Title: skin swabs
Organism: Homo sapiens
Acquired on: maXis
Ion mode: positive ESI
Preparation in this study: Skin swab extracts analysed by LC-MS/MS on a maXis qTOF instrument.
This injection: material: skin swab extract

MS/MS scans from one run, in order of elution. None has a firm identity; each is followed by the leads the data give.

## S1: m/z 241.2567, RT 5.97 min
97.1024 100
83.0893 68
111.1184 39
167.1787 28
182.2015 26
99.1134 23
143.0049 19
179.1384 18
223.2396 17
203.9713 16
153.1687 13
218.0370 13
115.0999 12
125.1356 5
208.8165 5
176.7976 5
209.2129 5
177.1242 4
By mass alone: 111.1184 C8H15+. No confident formula. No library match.

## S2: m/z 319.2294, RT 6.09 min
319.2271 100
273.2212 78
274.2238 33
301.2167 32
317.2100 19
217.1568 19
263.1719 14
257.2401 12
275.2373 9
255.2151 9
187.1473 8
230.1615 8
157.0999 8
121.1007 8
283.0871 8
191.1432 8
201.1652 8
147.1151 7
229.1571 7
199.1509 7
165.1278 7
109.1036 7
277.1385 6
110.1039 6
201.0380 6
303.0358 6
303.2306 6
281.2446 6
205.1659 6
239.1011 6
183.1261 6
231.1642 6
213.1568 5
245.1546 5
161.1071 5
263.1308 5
Best ion formula, uncertain: C20H31O3+.
Candidates for C20H30O3 [M+H]+, with the chance of each: 0.24 Isosteviol, CC12CCC3C(CCC4C(C)(C(=O)O)CCCC34C)(CC1=O)C2 | 0.76 other
Fragment ions: 121.1007 C9H13+ | 147.1151 C11H15+ | 157.0999 C12H13+ | 165.1278 C11H17O+ | 187.1473 C14H19+ | 191.1432 C13H19O+ | 201.1652 C15H21+ | 217.1568 C15H21O+ | 229.1571 C16H21O+ (loss of C4H10O2) | 245.1546 C16H21O2+ (loss of C4H10O) | 273.2212 C19H29O+ (loss of CH2O2) | 275.2373 C19H31O+ (loss of CO2) | 301.2167 C20H29O2+ (loss of H2O) | 319.2271 C20H31O3+ (precursor)

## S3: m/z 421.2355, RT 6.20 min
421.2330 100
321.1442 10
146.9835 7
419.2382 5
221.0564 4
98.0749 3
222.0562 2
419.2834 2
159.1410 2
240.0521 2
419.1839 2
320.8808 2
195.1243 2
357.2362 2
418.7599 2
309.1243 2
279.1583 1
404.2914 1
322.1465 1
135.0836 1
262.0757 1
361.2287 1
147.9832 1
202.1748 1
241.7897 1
C18H39O7P, seen as [M+Na]+; assigned to Tri(butoxyethyl)phosphate, CCCCOCCOP(=O)(OCCOCCCC)OCCOCCCC.

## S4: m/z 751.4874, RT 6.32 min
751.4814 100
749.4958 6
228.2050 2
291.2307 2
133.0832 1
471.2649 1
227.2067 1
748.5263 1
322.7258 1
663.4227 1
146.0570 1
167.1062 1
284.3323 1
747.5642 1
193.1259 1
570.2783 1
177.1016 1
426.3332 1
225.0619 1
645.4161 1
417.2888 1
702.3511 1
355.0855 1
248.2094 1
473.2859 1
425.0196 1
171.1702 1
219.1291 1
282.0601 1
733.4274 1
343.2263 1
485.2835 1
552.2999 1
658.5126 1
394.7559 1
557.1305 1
Best ion formula, uncertain: C36H72NaO14+. Another ion of the same compound would help confirm this.

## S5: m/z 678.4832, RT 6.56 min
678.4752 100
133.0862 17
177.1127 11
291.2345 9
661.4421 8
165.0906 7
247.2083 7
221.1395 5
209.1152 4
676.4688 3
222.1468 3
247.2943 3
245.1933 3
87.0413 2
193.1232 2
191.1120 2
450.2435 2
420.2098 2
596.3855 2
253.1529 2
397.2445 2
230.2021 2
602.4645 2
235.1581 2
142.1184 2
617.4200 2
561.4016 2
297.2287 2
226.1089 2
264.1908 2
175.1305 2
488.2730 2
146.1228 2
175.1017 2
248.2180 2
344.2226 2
[M+NH4]+ of C35H64O11; best candidate, uncertain: CCCCCCCCCc1ccc(OCCOCCOCCOCCOCCOCCOCCOCCOCCOCCO)cc1. Likely class: Phenol ethers.
Candidates for C35H64O11 [M+NH4]+, with the chance of each: 0.68 CCCCCCCCCc1ccc(OCCOCCOCCOCCOCCOCCOCCOCCOCCOCCO)cc1 | 0.32 other
Fragment ions: 133.0862 C6H13O3+ | 165.0906 C10H13O2+ | 177.1127 C8H17O4+ | 193.1232 C12H17O2+ | 209.1152 C12H17O3+ | 221.1395 C10H21O5+ | 222.1468 C13H20NO2+ | 226.1089 C11H16NO4+ | 247.2083 C17H27O+ | 291.2345 C19H31O2+ | 344.2226 C21H30NO3+ | 397.2445 C18H37O9+ | 561.4016 C30H57O9+ | 602.4645 C33H64NO8+ (loss of C2H4O3) | 617.4200 C33H61O10+ (loss of C2H7NO)

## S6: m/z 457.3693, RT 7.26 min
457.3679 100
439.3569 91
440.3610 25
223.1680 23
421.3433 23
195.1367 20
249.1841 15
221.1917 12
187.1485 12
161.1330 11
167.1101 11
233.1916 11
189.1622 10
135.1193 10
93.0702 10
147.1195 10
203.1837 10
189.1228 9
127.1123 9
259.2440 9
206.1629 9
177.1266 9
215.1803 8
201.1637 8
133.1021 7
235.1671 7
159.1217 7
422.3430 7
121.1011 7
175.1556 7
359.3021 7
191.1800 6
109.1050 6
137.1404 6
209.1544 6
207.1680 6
Best ion formula, uncertain: C30H49O3+.
Fragment ions: 93.0702 C7H9+ | 121.1011 C9H13+ | 127.1123 C8H15O+ | 133.1021 C10H13+ | 161.1330 C12H17+ | 177.1266 C12H17O+ | 187.1485 C14H19+ | 189.1622 C14H21+ | 191.1800 C14H23+ | 195.1367 C12H19O2+ | 201.1637 C15H21+ | 209.1544 C13H21O2+ | 215.1803 C16H23+ | 221.1917 C15H25O+ | 223.1680 C14H23O2+ | 233.1916 C16H25O+ | 235.1671 C15H23O2+ | 249.1841 C16H25O2+ | 259.2440 C19H31+ | 421.3433 C30H45O+ (loss of 2 H2O) | 439.3569 C30H47O2+ (loss of H2O) | 457.3679 C30H49O3+ (precursor)

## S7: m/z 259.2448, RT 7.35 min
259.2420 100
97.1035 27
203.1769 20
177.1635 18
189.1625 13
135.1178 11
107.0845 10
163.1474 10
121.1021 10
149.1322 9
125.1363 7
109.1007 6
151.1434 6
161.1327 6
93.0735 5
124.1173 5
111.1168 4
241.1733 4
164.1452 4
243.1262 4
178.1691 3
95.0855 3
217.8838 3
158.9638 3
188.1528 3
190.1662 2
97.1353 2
Best ion formula, uncertain: C19H31+. This scan alone may not settle the call.
Candidates, with the chance of each: 0.07 5alpha-Androstan-3beta-ol, CC12CCCC1C1CCC3CC(O)CCC3(C)C1CC2 as [M+H-H2O]+ | 0.04 CCCC=CC=C(C)C=CC1=C(C)CCCC1(C)C as [M+H]+ | 0.89 other
Fragment ions: 95.0855 C7H11+ | 107.0845 C8H11+ | 109.1007 C8H13+ | 111.1168 C8H15+ | 121.1021 C9H13+ | 135.1178 C10H15+ | 149.1322 C11H17+ | 161.1327 C12H17+ (loss of C7H14) | 163.1474 C12H19+ (loss of C7H12) | 177.1635 C13H21+ (loss of C6H10) | 189.1625 C14H21+ (loss of C5H10) | 203.1769 C15H23+ (loss of C4H8) | 259.2420 C19H31+ (precursor)

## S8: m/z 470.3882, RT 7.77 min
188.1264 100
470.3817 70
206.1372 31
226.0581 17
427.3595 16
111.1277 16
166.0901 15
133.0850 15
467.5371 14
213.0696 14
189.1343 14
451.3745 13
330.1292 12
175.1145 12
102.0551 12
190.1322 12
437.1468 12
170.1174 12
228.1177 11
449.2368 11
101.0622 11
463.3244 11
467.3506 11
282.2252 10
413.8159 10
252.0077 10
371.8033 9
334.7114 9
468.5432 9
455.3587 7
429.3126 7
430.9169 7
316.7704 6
Best ion formula, uncertain: C27H52NO5+. This scan alone may not settle the call.

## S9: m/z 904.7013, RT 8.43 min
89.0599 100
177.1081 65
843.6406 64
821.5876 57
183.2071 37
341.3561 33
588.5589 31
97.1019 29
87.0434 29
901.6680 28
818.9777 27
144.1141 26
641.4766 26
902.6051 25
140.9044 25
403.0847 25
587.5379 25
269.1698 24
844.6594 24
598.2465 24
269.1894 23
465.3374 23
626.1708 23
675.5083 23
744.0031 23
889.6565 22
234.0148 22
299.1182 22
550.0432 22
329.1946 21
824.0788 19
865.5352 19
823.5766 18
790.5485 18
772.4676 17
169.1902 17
By mass alone: 97.1019 C7H13+, 89.0599 C4H9O2+, 87.0434 C4H7O2+. Commonly read as 89.0599 (polyethylene glycol unit), though other structures fit. No confident formula. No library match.

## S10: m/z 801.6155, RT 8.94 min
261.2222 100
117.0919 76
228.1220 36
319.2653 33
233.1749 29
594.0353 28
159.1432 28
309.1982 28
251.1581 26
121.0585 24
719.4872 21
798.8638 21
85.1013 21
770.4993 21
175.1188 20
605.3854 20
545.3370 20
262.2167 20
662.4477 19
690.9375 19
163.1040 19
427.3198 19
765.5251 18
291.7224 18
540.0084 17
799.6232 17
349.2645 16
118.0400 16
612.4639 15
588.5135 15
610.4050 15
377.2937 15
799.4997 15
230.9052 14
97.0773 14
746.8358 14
By mass alone: 97.0773 C5H9N2+, 85.1013 C6H13+. No confident formula. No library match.

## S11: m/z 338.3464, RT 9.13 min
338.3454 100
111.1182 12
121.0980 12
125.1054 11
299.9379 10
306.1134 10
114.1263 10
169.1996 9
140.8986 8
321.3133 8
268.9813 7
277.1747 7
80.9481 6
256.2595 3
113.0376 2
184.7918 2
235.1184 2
By mass alone: 114.1263 C7H16N+, 111.1182 C8H15+. No confident formula. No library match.

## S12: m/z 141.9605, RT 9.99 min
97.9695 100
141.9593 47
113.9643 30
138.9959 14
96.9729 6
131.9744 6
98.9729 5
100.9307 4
Likely inorganic or metal-containing ion.
